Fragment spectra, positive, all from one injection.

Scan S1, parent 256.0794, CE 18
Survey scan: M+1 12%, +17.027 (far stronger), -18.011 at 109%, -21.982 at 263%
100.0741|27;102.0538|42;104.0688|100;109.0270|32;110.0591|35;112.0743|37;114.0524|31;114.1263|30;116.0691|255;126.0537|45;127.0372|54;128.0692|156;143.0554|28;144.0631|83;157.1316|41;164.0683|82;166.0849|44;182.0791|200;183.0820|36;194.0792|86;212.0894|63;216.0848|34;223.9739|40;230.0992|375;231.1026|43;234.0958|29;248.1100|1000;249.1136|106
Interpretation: Ion formula probably C11H14NO6+. Some main peaks are unassigned, so the spectrum may be mixed. Observed at 481 s.

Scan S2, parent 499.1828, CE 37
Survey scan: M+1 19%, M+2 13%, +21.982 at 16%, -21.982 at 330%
100.0744|77 "C5H10NO+";107.0471|84;113.1065|102 "C6H13N2+";114.0900|72 "C6H12NO+";121.0296|68;129.0998|57;133.0840|72 "C6H13O3+";135.0096|177;141.0999|54;142.9443|65;143.0789|188;155.0795|122 "C7H11N2O2+";157.0941|61 "C5H14N2NaO2+";157.1293|61;164.9277|119 "CH2NaO4S2+";182.0781|70;184.0707|57;202.0845|61;212.1366|81;239.1043|93;248.1083|203;261.0849|1000;262.0870|106;266.1035|269 "C10H20NO5S+";283.0649|199;304.8546|57;368.8074|133;385.0045|52
Interpretation: Ion formula probably C16H36N4NaO8S2+. A better scan would help confirm this. Observed at 482 s.

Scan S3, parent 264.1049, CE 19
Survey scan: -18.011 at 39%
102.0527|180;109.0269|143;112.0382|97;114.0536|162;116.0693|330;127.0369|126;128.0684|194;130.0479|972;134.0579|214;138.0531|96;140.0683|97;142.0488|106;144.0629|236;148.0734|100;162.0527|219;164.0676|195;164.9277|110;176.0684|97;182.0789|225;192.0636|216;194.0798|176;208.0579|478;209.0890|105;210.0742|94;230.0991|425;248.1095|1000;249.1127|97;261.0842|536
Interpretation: Mass differences fit C6H10O5 to 102.0527. Low-mass fragments fit 142.0488 C6H8NO3+, 130.0479 C5H8NO3+, 116.0693 C5H10NO2+, 114.0536 C5H8NO2+, 112.0382 C5H6NO2+. Observed at 486 s.

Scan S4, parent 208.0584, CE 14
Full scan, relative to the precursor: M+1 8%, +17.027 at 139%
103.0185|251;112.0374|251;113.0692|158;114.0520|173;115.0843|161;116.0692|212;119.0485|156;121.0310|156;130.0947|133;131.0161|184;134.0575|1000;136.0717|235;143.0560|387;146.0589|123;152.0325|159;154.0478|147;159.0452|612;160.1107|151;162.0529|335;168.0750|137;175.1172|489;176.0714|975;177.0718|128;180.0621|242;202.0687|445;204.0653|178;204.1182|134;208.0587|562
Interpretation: Ion formula probably C10H10NO4+. This ion alone may not settle the call. Observed at 488 s.

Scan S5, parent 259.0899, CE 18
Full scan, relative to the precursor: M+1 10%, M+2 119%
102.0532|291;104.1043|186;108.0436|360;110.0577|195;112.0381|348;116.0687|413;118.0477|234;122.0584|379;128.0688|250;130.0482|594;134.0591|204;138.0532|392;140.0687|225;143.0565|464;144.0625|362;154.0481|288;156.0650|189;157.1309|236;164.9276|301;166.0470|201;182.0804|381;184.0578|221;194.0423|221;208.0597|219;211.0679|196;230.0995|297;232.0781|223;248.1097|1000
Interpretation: Possibly a dimer of the ion at 130.0482. Mass differences fit HCN to 232.0781, C2H5NO2 to 184.0578, C5H7NO3 to 130.0482. Low-mass fragments fit 130.0482 C5H8NO3+, 112.0381 C5H6NO2+, 108.0436 C6H6NO+, 102.0532 C4H8NO2+. Observed at 491 s.

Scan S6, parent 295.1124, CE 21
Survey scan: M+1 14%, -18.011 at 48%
109.0272|77 "C6H5O2+ (loss of C4H14N2O6)";114.0535|117 "C5H8NO2+ (loss of C5H11NO6)";122.0582|135 "C7H8NO+ (loss of C3H11NO7)";126.0534|115 "C6H8NO2+ (loss of C4H11NO6)";127.0371|140 "C6H7O3+ (loss of C4H12N2O5)";130.0482|1000 "C5H8NO3+ (loss of C5H11NO5)";133.0591|111 "C4H9N2O3+ (loss of C6H10O5)";134.0588|73 "C8H8NO+ (loss of C2H11NO7)";142.0478|132 "C6H8NO3+ (loss of C4H11NO5)";144.0622|96;147.0747|86 "C5H11N2O3+ (loss of C5H8O5)";154.0460|83;157.0584|75;162.0528|156 "C9H8NO2+ (loss of CH11NO6)";165.0629|108;166.0481|80 "C8H8NO3+ (loss of C2H11NO5)";179.0790|88 "C9H11N2O2+ (loss of CH8O6)";180.0634|82 "C9H10NO3+ (loss of CH9NO5)";192.0632|131;194.0419|201;197.0900|77 "C9H13N2O3+ (loss of CH6O5)";208.0581|586;209.0889|73;211.0689|231 "C9H11N2O4+ (loss of CH8O4)";225.0846|290;238.0686|109;259.0896|205 "C10H15N2O6+ (loss of 2 H2O)";273.1045|186
Interpretation: Ion formula probably C10H19N2O8+. This spectrum alone may not be enough to confirm it. Observed at 492 s.

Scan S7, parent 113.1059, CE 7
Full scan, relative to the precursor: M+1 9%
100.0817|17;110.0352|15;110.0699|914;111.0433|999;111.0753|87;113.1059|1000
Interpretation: Not annotated. Observed at 493 s.

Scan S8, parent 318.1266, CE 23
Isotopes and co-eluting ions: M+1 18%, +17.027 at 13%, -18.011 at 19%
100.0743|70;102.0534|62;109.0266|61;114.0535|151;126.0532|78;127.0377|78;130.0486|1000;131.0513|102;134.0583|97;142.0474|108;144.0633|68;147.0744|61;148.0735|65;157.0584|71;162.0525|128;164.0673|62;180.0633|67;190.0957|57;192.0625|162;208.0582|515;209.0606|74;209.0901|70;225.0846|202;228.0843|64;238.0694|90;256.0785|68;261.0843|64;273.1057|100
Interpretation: Low-mass fragments fit 147.0744 C5H11N2O3+, 130.0486 C5H8NO3+, 114.0535 C5H8NO2+, 102.0534 C4H8NO2+. Tentative formulas, best first: C12H20N3O7+ (70% of fragment height). Observed at 493 s.

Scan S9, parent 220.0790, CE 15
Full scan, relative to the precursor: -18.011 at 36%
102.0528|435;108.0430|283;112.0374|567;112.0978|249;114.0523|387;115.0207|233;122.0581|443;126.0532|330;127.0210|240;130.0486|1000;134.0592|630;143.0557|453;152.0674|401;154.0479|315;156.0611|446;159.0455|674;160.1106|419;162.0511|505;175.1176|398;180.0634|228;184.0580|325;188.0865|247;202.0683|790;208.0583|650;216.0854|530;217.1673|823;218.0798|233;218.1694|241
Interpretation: Mass differences fit H2O to 202.0683, 2 H2O to 184.0580. Low-mass fragments fit 160.1106 C11H14N+, 130.0486 C5H8NO3+. Observed at 494 s.

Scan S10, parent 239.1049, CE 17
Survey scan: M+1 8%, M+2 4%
100.0738|20;102.0902|20 "C5H12NO+ (loss of C3H7NO3S)";111.0886|31;112.0976|52;114.1248|13;115.0352|14;116.0674|12;122.0226|30 "C6H4NO2+ (loss of C2H15NO2S)";124.0356|21;124.1116|13 "C8H14N+ (loss of H5NO4S)";127.0369|22;128.0934|21;131.1160|312 "C6H15N2O+ (loss of C2H4O3S)";132.1184|42;142.0466|18;142.1577|17;143.0554|15;151.8594|11;152.0371|97 "C4H10NO3S+ (loss of C4H9NO)";159.0451|17 "C7H11O2S+ (loss of CH8N2O2)";168.0515|14;180.0622|12;188.0900|16 "C8H14NO4+ (loss of H5NS)";216.0789|16;223.9753|27;232.0777|11;235.0581|23;239.1033|1000 "precursor"
Interpretation: Tentatively 4-(2-Hydroxyethyl)-1-piperazineethanesulfonic acid, O=S(=O)(O)CCN1CCN(CCO)CC1 (C8H18N2O4S, [M+H]+). Class: Diazinanes. Observed at 495 s.
Chance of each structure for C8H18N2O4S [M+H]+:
  4-(2-Hydroxyethyl)-1-piperazineethanesulfonic acid, O=S(=O)(O)CCN1CCN(CCO)CC1: 0.61
  other: 0.39

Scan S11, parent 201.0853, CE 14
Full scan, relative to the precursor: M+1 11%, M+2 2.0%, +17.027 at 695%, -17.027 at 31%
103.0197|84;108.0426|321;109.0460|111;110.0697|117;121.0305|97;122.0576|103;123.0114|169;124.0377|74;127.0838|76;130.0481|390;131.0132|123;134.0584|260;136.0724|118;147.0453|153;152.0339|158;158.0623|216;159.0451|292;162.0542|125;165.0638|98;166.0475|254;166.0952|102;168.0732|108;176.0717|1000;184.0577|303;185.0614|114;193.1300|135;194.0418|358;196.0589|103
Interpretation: Composition C8H13N2O4+; not identified further. This ion alone may not settle the call. Some main peaks are unassigned, so the spectrum may be mixed. Observed at 499 s.

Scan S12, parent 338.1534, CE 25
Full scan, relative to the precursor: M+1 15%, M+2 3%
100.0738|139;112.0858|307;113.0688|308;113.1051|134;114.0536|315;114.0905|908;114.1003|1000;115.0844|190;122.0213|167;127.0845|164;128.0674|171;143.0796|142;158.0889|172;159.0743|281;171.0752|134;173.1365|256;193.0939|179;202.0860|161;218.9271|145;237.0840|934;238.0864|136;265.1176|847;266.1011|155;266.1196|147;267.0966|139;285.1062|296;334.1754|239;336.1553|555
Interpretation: Low-mass fragments fit 159.0743 C6H11N2O3+, 143.0796 C6H11N2O2+, 114.0536 C5H8NO2+, 112.0858 C5H10N3+. Observed at 499 s.

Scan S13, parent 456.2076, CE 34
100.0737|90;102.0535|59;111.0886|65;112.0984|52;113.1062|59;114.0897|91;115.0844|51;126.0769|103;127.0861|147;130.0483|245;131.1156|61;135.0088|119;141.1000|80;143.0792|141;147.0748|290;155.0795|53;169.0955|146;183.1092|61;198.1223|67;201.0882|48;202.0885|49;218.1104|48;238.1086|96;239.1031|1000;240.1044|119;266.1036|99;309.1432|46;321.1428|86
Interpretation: Low-mass fragments fit 147.0748 C5H11N2O3+, 130.0483 C5H8NO3+, 127.0861 C6H11N2O+, 113.1062 C6H13N2+, 102.0535 C4H8NO2+. Observed at 504 s.

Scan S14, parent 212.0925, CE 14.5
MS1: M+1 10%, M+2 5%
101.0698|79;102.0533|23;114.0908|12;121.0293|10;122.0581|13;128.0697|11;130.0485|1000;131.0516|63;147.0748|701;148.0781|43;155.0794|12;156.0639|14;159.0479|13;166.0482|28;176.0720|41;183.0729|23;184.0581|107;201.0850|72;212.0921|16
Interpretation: No annotation. Observed at 506 s.

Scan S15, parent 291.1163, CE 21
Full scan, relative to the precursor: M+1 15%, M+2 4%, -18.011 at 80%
100.0756|262 "C5H10NO+ (loss of C6H9NO6)";112.0858|270;114.0995|937;116.0687|322 "C5H10NO2+ (loss of C6H9NO5)";121.0325|168;122.0585|213 "C7H8NO+ (loss of C4H11NO6)";128.0688|197 "C6H10NO2+ (loss of C5H9NO5)";130.0480|635 "C5H8NO3+ (loss of C6H11NO4)";133.0594|402 "C4H9N2O3+ (loss of C7H10O4)";135.0090|171;142.0478|211 "C6H8NO3+ (loss of C5H11NO4)";150.0542|266 "C8H8NO2+ (loss of C3H11NO5)";152.0312|279;154.0480|272 "C7H8NO3+ (loss of C4H11NO4)";165.0640|239 "C8H9N2O2+ (loss of C3H10O5)";166.0484|297 "C8H8NO3+ (loss of C3H11NO4)";173.1367|735;176.0719|478;194.0420|593;200.0531|202 "C8H10NO5+ (loss of C3H9NO2)";208.0580|252 "C10H10NO4+ (loss of CH9NO3)";211.0688|1000 "C9H11N2O4+ (loss of C2H8O3)";212.0914|241;247.1071|173;257.1576|226;259.0892|550 "C10H15N2O6+ (loss of CH4O)";261.1232|197;266.1024|190
Interpretation: Ion formula probably C11H19N2O7+. A better scan would help confirm this. Observed at 506 s.

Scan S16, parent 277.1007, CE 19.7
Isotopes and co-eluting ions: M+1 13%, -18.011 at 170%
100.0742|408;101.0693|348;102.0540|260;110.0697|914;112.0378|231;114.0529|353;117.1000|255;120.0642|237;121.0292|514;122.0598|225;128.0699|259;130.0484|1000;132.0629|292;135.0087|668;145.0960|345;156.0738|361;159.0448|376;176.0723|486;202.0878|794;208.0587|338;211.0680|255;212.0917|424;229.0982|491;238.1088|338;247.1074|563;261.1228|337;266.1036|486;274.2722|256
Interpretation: Mass differences fit CH4S to 229.0982, C6H8O6 to 101.0693. Low-mass fragments fit 145.0960 C6H13N2O2+, 130.0484 C5H8NO3+, 128.0699 C6H10NO2+, 122.0598 C7H8NO+, 120.0642 C4H10NO3+, 112.0378 C5H6NO2+, 110.0697 C5H8N3+, 102.0540 C4H8NO2+, 101.0693 C4H9N2O+. Commonly read as 110.0697 (histidine immonium), though other structures fit. Observed at 518 s.

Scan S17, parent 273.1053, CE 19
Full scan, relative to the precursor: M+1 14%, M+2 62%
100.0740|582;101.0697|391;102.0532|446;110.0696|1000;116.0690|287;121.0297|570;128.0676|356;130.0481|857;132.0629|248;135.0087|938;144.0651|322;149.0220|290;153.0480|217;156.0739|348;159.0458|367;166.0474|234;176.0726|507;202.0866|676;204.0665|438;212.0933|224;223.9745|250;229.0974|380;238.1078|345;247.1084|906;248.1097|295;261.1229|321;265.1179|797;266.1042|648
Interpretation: Low-mass fragments fit 144.0651 C6H10NO3+, 130.0481 C5H8NO3+, 116.0690 C5H10NO2+, 110.0696 C5H8N3+, 102.0532 C4H8NO2+, 101.0697 C4H9N2O+. Commonly read as 110.0696 (histidine immonium), though other structures fit. Observed at 528 s.

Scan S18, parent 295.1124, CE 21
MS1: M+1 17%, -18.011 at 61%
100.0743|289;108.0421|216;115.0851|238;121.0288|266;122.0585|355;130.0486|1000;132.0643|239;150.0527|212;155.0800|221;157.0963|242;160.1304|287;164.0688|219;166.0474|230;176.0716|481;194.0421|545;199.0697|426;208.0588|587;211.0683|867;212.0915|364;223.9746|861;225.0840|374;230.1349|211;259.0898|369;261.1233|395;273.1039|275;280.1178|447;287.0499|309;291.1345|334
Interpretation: Low-mass fragments fit 132.0643 C5H10NO3+, 130.0486 C5H8NO3+, 115.0851 C5H11N2O+. Observed at 530 s.

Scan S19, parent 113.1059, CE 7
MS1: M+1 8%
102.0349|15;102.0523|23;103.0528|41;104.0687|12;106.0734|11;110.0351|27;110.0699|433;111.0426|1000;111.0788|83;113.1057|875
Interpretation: Ion formula probably C6H13N2+. May be an in-source fragment. Some main peaks are unassigned, so the spectrum may be mixed. Observed at 531 s.

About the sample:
Source: Homo sapiens
Instrument: Agilent 6550 QTOF
Method: HILIC positive mode
Material: follicular fluid
Sample: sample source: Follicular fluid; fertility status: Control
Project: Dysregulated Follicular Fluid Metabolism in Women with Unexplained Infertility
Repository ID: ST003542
